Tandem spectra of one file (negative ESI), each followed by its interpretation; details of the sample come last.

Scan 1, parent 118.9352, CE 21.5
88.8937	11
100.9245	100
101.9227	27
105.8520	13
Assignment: Reads as inorganic or metal-containing ion. This scan alone may not settle the call. Estimated probability 0.78. The spectrum may be mixed. Eluted at 22.1 min.

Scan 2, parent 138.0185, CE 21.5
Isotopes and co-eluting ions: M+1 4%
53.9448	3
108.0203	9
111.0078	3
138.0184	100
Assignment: Reads as inorganic or metal-containing ion. This scan alone may not settle the call. Estimated probability 0.78. Eluted at 22.1 min.

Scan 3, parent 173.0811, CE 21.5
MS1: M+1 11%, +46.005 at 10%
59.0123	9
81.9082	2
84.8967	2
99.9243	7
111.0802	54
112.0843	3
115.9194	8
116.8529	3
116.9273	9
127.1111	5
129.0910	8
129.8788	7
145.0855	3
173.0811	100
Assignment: Reads as inorganic or metal-containing ion. This scan alone may not settle the call. Estimated probability 0.78. Eluted at 22.1 min.

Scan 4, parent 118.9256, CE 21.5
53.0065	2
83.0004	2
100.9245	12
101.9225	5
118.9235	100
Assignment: Reads as inorganic or metal-containing ion. Estimated probability 0.65. The spectrum may be mixed. Eluted at 22.1 min.

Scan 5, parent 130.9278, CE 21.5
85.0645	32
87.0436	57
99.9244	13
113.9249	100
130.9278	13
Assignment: Reads as inorganic or metal-containing ion. This scan alone may not settle the call. Estimated probability 0.78. The spectrum may be mixed. Eluted at 22.1 min.

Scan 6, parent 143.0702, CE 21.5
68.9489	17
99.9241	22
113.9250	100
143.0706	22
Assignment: Reads as inorganic or metal-containing ion. This scan alone may not settle the call. Estimated probability 0.78. The spectrum may be mixed. Eluted at 22.1 min.

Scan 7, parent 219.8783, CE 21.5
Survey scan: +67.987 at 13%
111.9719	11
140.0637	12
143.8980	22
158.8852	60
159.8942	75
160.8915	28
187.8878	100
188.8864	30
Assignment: Reads as inorganic or metal-containing ion. Estimated probability 0.80. Eluted at 22.1 min.

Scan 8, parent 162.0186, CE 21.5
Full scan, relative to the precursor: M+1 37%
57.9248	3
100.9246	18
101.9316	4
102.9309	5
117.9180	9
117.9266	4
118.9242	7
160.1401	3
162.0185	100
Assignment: Reads as inorganic or metal-containing ion. Estimated probability 0.80. Eluted at 22.1 min.

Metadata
Organism or sample type: Solanum lycopersicum
Instrument: Thermo Q Exactive Plus Orbitrap
Extract: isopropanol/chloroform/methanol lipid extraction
Method: C30 reversed phase, negative mode
Strain: Moneymaker
Material: roots
Treatment: hypoxia (48 h waterlogging)
Sample: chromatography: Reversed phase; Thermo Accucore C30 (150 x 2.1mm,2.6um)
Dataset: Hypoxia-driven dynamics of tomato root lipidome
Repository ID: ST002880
